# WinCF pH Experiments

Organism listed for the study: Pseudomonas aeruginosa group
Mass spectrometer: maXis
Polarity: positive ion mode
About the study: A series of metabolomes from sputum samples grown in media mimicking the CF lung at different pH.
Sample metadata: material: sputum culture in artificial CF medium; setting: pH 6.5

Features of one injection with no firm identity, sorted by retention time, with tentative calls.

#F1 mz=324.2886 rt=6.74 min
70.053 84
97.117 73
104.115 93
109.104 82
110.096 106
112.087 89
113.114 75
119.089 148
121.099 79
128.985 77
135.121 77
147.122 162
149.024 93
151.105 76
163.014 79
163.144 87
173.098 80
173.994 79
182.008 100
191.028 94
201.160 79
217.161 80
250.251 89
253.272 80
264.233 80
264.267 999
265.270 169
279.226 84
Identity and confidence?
Tentative composition C20H38NO2+. Estimated probability 0.81.
Peak formulas, by exact mass: m/z 264.267 C18H34N+ (loss of C2H4O2) | m/z 264.233 C17H30NO+ (loss of C3H8O) | m/z 110.096 C7H12N+

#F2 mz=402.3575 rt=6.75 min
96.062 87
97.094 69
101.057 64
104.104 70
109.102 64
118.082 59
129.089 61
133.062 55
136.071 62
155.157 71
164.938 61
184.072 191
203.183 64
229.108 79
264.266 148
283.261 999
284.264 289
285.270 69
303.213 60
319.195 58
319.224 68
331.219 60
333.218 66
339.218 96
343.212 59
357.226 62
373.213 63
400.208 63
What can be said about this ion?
Tentative composition C23H48NO4+. Estimated probability 0.81.
Peak formulas, by exact mass: m/z 283.261 C18H35O2+ | m/z 109.102 C8H13+

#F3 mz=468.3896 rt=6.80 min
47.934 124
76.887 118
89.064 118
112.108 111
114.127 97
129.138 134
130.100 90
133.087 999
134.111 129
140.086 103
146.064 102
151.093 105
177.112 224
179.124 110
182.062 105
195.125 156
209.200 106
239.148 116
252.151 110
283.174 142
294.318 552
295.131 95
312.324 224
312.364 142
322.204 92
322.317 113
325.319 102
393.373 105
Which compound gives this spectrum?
Tentative composition C24H54NO7+.

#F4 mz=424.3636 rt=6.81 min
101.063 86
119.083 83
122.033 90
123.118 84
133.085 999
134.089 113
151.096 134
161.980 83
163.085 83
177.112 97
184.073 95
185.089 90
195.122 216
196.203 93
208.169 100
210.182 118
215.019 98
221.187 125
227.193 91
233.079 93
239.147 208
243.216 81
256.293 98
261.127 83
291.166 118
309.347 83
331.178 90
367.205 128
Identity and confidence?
[M+NH4]+ of C22H46O6; probably Laureth-5, CCCCCCCCCCCCOCCOCCOCCOCCOCCO or a near isomer. Estimated probability 0.74.
Peak formulas, by exact mass: m/z 239.147 C10H23O6+ | m/z 208.169 C13H22NO+ | m/z 195.122 C8H19O5+ | m/z 151.096 C6H15O4+
Chance of each structure for C22H46O6 [M+NH4]+: Laureth-5, CCCCCCCCCCCCOCCOCCOCCOCCOCCO: 0.43 | CCCCCCOCCOCCOCCOCCOCCOCCCCCC: 0.04 | CCCCCCCOCCOCCOCCOCCOCCOCCCCC: 0.04 | CCCCCCCCOCCOCCOCCOCCOCCOCCCC: 0.03 | not listed: 0.46

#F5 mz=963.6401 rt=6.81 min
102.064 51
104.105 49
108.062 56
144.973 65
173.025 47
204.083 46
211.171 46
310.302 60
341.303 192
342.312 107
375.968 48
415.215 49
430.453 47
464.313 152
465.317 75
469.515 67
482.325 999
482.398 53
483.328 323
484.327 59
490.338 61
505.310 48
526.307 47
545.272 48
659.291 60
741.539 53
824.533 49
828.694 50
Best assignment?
Composition C46H97N2O14P2+; not identified further. A better scan would help confirm this. Estimated probability 0.93.
Peak formulas, by exact mass: m/z 341.303 C21H41O3+

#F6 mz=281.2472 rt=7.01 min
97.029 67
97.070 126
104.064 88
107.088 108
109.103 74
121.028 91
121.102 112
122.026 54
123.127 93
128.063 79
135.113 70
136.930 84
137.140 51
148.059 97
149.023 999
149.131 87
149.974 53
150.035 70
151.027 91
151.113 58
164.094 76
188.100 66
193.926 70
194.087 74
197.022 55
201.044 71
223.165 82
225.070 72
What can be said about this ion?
Tentative composition C18H33O2+. A better scan would help confirm this. Much of the strong signal is not assigned to this ion.

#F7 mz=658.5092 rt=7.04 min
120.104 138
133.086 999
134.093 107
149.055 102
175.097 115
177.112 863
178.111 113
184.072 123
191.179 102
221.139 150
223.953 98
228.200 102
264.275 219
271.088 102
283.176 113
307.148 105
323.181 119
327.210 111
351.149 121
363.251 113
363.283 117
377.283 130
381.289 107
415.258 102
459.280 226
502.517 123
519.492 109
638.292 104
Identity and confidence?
C33H72NO11+; most likely C33H68O11 as [M+NH4]+. No structure assigned. Estimated probability 0.74.
Peak formulas, by exact mass: m/z 459.280 C20H43O11+ | m/z 283.176 C12H27O7+ | m/z 221.139 C10H21O5+ | m/z 191.179 C14H23+ | m/z 184.072 C9H12O4+• | m/z 177.112 C8H17O4+ | m/z 175.097 C8H15O4+ | m/z 133.086 C6H13O3+
Chance of each structure for C33H68O11 [M+NH4]+: C13-Alcohol-10-ethoxylate, CCCCCCCCCCCCCOCCOCCOCCOCCOCCOCCOCCOCCOCCOCCO: 0.13 | not listed: 0.87

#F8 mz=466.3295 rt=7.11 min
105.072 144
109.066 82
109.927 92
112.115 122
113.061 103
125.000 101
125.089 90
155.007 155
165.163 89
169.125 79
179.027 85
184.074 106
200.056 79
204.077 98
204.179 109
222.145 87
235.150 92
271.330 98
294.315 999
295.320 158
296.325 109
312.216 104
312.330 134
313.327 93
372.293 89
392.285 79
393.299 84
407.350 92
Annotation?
Composition C23H49NO6P+; not identified further.

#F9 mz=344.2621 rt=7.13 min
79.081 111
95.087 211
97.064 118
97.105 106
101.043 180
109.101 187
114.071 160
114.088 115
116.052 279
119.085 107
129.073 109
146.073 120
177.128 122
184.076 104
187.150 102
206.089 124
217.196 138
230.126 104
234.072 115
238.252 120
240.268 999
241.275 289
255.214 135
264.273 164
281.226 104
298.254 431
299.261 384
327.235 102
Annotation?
Tentative composition C19H38NO2S+. Estimated probability 0.51.
Peak formulas, by exact mass: m/z 327.235 C19H35O2S+ (loss of NH3) | m/z 298.254 C18H36NS+ (loss of CH2O2) | m/z 255.214 C16H31S+ (loss of C3H7NO2) | m/z 240.268 C16H34N+ | m/z 238.252 C16H32N+ | m/z 217.196 C16H25+ | m/z 177.128 C12H17O+ | m/z 129.073 C7H13S+ | m/z 119.085 C9H11+ | m/z 116.052 C5H10NS+ | m/z 109.101 C8H13+ | m/z 97.064 C6H9O+

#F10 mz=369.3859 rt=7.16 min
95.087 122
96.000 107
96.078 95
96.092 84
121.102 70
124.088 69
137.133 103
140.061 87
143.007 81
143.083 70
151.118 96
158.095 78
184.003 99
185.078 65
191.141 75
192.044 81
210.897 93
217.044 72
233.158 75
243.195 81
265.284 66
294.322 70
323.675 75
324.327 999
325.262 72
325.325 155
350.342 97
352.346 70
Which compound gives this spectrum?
Tentative composition C23H49N2O+. A better scan would help confirm this. Estimated probability 0.79.
Peak formulas, by exact mass: m/z 324.327 C21H42NO+ (loss of C2H7N) | m/z 137.133 C10H17+ | m/z 121.102 C9H13+
Chance of each structure for C23H48N2O [M+H]+: Stearamidopropyl dimethylamine, CCCCCCCCCCCCCCCCCC(=O)NCCCN(C)C: 0.22 | N-[3-(dimethylamino)propyl]-16-methylheptadecanamide, CC(C)CCCCCCCCCCCCCCC(=O)NCCCN(C)C: 0.10 | N-[1-(dimethylamino)propan-2-yl]octadecanamide, CCCCCCCCCCCCCCCCCC(=O)NC(C)CN(C)C: 0.04 | not listed: 0.64

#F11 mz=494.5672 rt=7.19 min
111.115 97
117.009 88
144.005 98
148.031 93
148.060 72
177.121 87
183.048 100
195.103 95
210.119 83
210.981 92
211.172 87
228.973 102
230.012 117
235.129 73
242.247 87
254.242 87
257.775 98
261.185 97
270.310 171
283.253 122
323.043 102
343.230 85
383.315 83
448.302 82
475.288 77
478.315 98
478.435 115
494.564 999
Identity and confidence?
Tentative composition C34H72N+. A better scan would help confirm this.

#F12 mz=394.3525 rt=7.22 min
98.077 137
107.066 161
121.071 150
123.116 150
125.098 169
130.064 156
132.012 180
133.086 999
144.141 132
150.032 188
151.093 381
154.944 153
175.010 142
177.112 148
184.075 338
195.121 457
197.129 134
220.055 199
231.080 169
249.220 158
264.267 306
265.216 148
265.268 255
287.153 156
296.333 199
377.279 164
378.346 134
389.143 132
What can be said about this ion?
Small ions: 133.086 C6H13O3+, 123.116 C9H15+. Possible markers: 133.086 (polyethylene glycol unit). Formula: undetermined. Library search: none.

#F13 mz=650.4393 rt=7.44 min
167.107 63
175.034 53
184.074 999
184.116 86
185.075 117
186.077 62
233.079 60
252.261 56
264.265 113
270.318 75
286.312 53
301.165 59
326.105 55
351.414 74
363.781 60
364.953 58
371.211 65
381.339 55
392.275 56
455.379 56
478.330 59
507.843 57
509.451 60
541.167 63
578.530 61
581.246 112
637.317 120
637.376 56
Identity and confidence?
Likely the lipid PC 25:1;O (C33H64NO9P, [M+H]+). Estimated probability 0.74.
Peak formulas, by exact mass: m/z 478.330 C24H49NO6P+ | m/z 301.165 C15H25O6+ | m/z 286.312 C18H40NO+ | m/z 233.079 C6H18O7P+ | m/z 184.074 C5H15NO4P+ | m/z 167.107 C10H15O2+

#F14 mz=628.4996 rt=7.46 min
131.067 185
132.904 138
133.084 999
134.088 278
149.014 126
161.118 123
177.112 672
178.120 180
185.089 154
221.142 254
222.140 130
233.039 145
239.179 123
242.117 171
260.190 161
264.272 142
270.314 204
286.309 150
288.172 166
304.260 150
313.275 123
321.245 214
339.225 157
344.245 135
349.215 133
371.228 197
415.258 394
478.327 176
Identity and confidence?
Tentative composition C32H70NO10+.

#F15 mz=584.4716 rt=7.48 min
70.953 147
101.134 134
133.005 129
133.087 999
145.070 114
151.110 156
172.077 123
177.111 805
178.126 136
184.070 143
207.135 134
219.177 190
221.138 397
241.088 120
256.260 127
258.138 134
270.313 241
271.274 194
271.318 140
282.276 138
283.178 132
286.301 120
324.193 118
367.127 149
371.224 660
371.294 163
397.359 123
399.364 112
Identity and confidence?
Tentative composition C30H66NO9+. A better scan would help confirm this.

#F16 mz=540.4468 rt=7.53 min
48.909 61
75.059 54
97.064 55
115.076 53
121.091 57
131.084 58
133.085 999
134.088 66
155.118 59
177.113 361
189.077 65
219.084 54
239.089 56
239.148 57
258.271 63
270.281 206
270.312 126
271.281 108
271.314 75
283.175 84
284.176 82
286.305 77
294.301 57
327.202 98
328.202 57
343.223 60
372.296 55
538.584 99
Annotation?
Tentative composition C28H62NO8+. Likely class: Organooxygen compounds. Estimated probability 0.74.
Peak formulas, by exact mass: m/z 327.202 C14H31O8+ | m/z 283.175 C12H27O7+ | m/z 270.281 C17H36NO+ | m/z 239.148 C10H23O6+ | m/z 115.076 C6H11O2+ | m/z 97.064 C6H9O+

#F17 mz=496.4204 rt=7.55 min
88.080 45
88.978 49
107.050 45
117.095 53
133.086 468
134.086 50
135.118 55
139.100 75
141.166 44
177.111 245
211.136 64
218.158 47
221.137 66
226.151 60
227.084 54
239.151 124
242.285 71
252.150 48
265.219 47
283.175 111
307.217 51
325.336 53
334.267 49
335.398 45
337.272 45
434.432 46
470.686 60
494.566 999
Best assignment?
C26H58NO7+; most likely C26H54O7 as [M+NH4]+. No structure assigned.

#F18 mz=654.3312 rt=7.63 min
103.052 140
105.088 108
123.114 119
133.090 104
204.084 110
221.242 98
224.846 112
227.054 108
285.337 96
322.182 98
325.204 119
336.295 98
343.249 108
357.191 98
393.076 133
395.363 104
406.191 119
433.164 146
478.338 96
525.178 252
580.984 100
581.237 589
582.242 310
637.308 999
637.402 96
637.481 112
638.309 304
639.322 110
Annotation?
Tentative composition C33H54NO8P2+. The call may need more than this one scan.

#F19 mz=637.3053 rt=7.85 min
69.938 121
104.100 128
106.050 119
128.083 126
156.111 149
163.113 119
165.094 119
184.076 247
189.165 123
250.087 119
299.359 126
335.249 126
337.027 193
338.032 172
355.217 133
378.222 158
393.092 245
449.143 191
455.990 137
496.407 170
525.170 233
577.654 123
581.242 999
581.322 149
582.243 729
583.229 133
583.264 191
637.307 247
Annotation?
Mass differences fit C4H8 to 581.242. Small ions: 163.113 C11H15O+, 106.050 C3H8NO3+. Formula: undetermined. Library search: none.
